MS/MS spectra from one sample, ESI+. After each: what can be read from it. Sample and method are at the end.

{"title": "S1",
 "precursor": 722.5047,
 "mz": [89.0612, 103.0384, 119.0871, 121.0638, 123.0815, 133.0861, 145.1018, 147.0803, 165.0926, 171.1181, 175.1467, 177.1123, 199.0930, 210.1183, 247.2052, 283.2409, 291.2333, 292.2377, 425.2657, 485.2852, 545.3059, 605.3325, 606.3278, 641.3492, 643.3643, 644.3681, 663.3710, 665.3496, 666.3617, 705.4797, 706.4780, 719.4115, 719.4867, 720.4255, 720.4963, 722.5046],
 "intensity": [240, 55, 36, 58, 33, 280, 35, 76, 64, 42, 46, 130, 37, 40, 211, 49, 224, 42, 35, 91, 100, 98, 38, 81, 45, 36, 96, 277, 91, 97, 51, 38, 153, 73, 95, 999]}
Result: The ion is C37H72NO12+. A better scan would help confirm this. Observed at 6.3 min.

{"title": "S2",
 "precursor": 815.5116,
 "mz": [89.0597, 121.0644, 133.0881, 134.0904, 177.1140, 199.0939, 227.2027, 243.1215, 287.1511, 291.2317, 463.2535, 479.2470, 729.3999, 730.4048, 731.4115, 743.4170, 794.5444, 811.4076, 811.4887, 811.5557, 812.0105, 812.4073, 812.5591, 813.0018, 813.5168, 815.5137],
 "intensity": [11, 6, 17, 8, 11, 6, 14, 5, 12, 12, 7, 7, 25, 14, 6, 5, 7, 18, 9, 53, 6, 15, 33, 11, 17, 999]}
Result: Best ion formula, uncertain: C41H76NaO14+. Another ion of the same compound would help confirm this. Observed at 6.3 min.

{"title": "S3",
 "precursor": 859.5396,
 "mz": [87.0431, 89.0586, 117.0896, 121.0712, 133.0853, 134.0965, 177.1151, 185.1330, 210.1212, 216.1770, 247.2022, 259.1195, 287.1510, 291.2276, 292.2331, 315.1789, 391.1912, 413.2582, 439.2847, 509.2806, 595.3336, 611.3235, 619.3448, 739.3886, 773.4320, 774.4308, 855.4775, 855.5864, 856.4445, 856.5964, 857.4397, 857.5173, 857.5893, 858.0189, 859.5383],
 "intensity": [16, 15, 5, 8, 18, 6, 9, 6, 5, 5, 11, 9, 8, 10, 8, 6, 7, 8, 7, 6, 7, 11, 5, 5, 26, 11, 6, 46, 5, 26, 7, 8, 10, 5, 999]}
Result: Best ion formula, uncertain: C43H80NaO15+. A better scan would help confirm this. Observed at 6.3 min.

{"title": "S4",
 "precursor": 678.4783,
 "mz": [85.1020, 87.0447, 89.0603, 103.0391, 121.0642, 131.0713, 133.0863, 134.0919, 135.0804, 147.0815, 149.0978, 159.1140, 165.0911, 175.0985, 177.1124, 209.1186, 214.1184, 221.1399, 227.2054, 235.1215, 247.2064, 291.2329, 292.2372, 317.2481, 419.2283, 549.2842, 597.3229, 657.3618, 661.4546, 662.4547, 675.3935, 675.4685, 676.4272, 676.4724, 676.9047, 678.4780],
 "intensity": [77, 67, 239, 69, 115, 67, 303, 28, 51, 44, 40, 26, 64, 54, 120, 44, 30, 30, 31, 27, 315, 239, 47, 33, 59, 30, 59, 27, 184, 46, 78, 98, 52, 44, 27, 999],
 "ann": ["C6H13+", "C4H7O2+", "C4H9O2+", "C4H7O3+", "", "C6H11O3+", "", "", "C9H11O+", "C10H11O+", "", "", "C10H13O2+", "", "", "C12H17O3+", "", "C10H21O5+", "", "", "C17H27O+", "C19H31O2+", "", "C21H33O2+", "C20H35O9+", "", "", "", "C35H65O11+", "", "", "", "", "", "", ""]}
Result: Tentatively CCCCCCCCCc1ccc(OCCOCCOCCOCCOCCOCCOCCOCCOCCOCCO)cc1 or a related isomer (C35H64O11, [M+NH4]+). Confidence 0.52. Observed at 6.4 min.
Possible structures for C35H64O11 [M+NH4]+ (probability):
- CCCCCCCCCc1ccc(OCCOCCOCCOCCOCCOCCOCCOCCOCCOCCO)cc1 0.34
- CC(C)C(C)CC(C)(C)c1ccc(OCCOCCOCCOCCOCCOCCOCCOCCOCCOCCO)cc1 0.06
- CC(C)CC(C)CC(C)c1ccc(OCCOCCOCCOCCOCCOCCOCCOCCOCCOCCO)cc1 0.05
- CC(C)CCCCCCc1ccc(OCCOCCOCCOCCOCCOCCOCCOCCOCCOCCO)cc1 0.05
- CCCCCCC(C)(C)c1ccc(OCCOCCOCCOCCOCCOCCOCCOCCOCCOCCO)cc1 0.05
- not listed 0.45

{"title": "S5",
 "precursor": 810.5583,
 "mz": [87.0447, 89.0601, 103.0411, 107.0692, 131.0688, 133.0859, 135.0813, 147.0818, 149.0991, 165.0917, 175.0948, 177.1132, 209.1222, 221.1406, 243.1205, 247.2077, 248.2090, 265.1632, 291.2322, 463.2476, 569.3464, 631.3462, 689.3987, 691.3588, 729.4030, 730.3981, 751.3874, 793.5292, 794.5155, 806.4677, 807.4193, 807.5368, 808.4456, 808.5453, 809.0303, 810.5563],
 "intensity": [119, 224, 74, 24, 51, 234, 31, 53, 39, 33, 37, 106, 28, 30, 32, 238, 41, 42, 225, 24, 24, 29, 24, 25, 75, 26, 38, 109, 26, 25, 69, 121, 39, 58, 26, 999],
 "ann": ["C4H7O2+", "C4H9O2+", "", "", "", "", "C9H11O+", "C10H11O+", "", "C10H13O2+", "", "", "", "C10H21O5+", "", "C17H27O+", "", "", "C19H31O2+", "", "", "", "", "", "", "", "", "C41H77O14+", "", "", "", "", "", "", "", "precursor"]}
Result: Best ion formula, uncertain: C41H80NO14+. A better scan would help confirm this. Confidence 0.74. Observed at 6.3 min.

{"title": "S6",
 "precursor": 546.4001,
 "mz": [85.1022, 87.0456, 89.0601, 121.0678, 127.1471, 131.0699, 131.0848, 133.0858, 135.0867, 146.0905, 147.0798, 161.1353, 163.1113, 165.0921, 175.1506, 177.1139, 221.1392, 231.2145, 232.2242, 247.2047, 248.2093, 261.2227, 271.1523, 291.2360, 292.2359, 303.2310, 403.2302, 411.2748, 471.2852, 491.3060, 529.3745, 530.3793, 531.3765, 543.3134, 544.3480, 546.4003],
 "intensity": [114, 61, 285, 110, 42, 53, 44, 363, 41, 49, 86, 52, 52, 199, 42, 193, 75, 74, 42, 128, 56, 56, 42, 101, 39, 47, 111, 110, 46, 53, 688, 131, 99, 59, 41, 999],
 "ann": ["C6H13+", "", "", "", "", "C6H11O3+", "", "", "", "", "", "", "C11H15O+", "C10H13O2+", "", "", "", "", "", "", "", "C18H29O+", "", "", "", "", "", "", "", "", "C29H53O8+", "", "", "", "", "precursor"]}
Result: Tentatively CCCCCCCCCc1ccc(OCCOCCOCCOCCOCCOCCOCCO)cc1 or a related isomer (C29H52O8, [M+NH4]+). Confidence 0.51. Observed at 6.4 min.
Possible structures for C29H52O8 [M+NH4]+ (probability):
- CCCCCCC(C)(C)c1ccc(OCCOCCOCCOCCOCCOCCOCCO)cc1 0.24
- CCCCCCCCCc1ccc(OCCOCCOCCOCCOCCOCCOCCO)cc1 0.21
- not listed 0.55

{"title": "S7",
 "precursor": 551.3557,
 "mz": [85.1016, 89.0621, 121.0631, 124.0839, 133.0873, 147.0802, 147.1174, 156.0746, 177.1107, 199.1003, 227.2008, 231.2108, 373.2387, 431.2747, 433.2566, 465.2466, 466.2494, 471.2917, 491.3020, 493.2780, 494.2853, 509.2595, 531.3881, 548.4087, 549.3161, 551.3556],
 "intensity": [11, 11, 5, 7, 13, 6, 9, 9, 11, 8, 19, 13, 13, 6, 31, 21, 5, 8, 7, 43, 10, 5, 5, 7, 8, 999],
 "ann": ["C6H13+", "", "C6H10NaO+", "", "", "C10H11O+", "C11H15+", "", "", "", "C14H27O2+", "C17H27+", "C21H34NaO4+", "", "C23H38NaO6+", "C23H38NaO8+", "", "C23H44NaO8+", "C26H44NaO7+", "C25H42NaO8+", "C25H43NaO8+•", "", "", "", "", "precursor"]}
Result: Likely formula C29H52O8 ([M+Na]+, ion C29H52NaO8+). Another ion of the same compound would help confirm this. Confidence 0.89. Observed at 6.4 min.

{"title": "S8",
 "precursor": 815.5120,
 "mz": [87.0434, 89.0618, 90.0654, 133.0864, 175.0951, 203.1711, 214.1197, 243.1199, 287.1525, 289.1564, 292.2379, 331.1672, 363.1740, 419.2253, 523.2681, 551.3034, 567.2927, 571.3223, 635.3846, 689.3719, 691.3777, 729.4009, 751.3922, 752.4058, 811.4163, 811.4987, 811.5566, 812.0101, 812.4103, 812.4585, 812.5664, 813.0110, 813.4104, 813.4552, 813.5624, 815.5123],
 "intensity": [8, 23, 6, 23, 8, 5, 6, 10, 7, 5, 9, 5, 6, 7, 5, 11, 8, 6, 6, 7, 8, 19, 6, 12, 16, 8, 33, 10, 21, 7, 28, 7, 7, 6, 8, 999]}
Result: Best ion formula, uncertain: C41H76NaO14+. Another ion of the same compound would help confirm this. Observed at 6.3 min.

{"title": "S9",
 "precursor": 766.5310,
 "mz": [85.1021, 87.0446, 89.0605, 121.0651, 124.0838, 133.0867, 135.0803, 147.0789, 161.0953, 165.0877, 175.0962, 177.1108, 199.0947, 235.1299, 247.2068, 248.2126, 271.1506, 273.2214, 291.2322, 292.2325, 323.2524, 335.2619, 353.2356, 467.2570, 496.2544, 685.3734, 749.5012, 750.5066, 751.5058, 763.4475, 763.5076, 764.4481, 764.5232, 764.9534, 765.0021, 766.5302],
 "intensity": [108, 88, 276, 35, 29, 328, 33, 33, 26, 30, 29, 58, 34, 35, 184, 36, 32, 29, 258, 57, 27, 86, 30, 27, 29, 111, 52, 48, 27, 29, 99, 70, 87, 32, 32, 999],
 "ann": ["C6H13+", "C4H7O2+", "C4H9O2+", "C8H9O+", "", "", "C9H11O+", "", "", "", "C8H15O4+", "", "", "", "C17H27O+", "", "C21H19+", "C19H29O+", "C19H31O2+", "", "", "C24H33N+•", "", "", "", "", "", "C38H72NO13+", "", "", "", "", "", "", "", "precursor"]}
Result: Best ion formula, uncertain: C39H76NO13+. Confidence 0.59. Observed at 6.3 min.

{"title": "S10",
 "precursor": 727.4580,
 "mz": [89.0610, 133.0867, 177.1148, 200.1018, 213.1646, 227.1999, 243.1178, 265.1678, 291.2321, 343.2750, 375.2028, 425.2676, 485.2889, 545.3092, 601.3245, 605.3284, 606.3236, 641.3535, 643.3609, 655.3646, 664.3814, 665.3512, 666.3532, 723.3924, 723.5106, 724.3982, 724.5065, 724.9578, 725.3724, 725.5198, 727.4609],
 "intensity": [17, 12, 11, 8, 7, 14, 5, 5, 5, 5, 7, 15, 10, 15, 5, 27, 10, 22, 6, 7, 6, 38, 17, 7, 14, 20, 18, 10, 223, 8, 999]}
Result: The ion is C37H68NaO12+. Another ion of the same compound would help confirm this. Observed at 6.3 min.

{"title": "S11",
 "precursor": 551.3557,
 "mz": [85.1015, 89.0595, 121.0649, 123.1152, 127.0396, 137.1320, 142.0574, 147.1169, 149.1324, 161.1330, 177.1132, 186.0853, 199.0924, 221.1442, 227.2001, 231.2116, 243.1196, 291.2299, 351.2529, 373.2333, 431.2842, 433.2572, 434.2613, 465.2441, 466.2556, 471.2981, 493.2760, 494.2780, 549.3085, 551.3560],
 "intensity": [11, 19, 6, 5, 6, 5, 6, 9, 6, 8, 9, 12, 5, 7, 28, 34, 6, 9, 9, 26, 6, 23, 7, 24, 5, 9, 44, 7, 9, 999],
 "ann": ["C6H13+", "", "C8H9O+", "", "C6H7O3+", "C10H17+", "", "C11H15+", "C11H17+", "C12H17+", "", "", "", "", "C14H27O2+", "C17H27+", "", "C17H32NaO2+", "", "", "", "C23H38NaO6+", "", "", "C23H39NaO8+•", "C25H43O8+", "C25H42NaO8+", "", "", "precursor"]}
Result: Likely formula C29H52O8 ([M+Na]+, ion C29H52NaO8+). Another ion of the same compound would help confirm this. Confidence 0.71. Observed at 6.4 min.

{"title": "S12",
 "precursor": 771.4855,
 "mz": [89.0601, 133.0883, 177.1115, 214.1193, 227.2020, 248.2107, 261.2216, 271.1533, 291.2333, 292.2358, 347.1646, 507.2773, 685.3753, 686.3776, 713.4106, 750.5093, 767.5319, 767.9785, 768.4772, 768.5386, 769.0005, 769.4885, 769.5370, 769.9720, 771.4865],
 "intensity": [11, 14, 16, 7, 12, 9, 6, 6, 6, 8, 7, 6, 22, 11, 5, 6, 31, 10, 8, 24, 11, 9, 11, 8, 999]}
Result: Best ion formula, uncertain: C39H72NaO13+. Observed at 6.3 min.

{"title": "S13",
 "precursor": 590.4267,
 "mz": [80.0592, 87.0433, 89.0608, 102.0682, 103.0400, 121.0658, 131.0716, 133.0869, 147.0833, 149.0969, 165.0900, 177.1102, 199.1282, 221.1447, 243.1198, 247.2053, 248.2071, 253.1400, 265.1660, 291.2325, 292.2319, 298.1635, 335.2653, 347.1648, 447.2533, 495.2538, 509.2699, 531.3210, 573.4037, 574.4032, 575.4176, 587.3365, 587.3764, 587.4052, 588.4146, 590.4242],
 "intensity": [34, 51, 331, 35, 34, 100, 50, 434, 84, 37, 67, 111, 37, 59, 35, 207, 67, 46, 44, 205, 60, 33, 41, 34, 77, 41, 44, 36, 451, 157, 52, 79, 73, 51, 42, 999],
 "ann": ["", "", "", "", "C4H7O3+", "C8H9O+", "C6H11O3+", "", "", "C10H13O+", "", "", "", "", "", "C17H27O+", "", "", "C12H25O6+", "C19H31O2+", "", "", "", "", "", "", "", "", "C31H57O9+", "", "", "", "", "", "", "precursor"]}
Result: Tentatively CCCCCCCCCc1ccc(OCCOCCOCCOCCOCCOCCOCCOCCO)cc1 or a related isomer (C31H56O9, [M+NH4]+). Confidence 0.50. Observed at 6.4 min.
Possible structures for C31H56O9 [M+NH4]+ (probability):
- CCCCCCC(C)(C)c1ccc(OCCOCCOCCOCCOCCOCCOCCOCCO)cc1 0.19
- CCCCCCCCCc1ccc(OCCOCCOCCOCCOCCOCCOCCOCCO)cc1 0.18
- not listed 0.63

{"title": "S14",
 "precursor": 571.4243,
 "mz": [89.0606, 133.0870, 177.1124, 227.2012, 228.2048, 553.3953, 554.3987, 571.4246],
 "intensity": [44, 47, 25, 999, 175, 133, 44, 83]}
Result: Tentative formulas, best first: C30H59N4O4S+, score 0.12. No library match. Observed at 6.3 min.

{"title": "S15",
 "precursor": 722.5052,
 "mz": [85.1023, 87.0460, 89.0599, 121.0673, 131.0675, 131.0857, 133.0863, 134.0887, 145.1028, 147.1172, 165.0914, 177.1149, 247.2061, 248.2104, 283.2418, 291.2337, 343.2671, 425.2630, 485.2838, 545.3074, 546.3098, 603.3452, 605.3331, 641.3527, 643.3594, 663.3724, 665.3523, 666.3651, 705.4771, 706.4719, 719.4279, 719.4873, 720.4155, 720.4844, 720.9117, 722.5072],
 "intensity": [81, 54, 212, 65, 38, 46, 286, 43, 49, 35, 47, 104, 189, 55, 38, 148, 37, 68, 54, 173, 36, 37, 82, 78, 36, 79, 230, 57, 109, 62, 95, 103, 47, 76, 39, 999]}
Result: Best ion formula, uncertain: C37H72NO12+. Observed at 6.4 min.

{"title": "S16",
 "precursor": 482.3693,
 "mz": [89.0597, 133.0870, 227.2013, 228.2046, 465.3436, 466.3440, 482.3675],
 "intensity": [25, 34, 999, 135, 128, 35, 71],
 "ann": ["", "", "C14H27O2+", "", "C24H49O8+", "", "precursor"]}
Result: Likely CCCCCCCCCCCC(=O)OCCOCCOCCOCCOCCOCCO or a close isomer (C24H48O8, [M+NH4]+). Class: Fatty Acyls. Confidence 0.77. Observed at 6.3 min.
Possible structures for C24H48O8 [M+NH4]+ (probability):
- CCCCCCCCCCCC(=O)OCCOCCOCCOCCOCCOCCO 0.77
- not listed 0.23

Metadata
Sample origin: Homo sapiens
MS platform: maXis
Study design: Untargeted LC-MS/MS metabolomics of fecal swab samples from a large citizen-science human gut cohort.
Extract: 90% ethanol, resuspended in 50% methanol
Clinical group: unhealthy (not otherwise specified)
Material: feces
Dataset: AmericanGut3K dataset
Tags: Fecal
Repository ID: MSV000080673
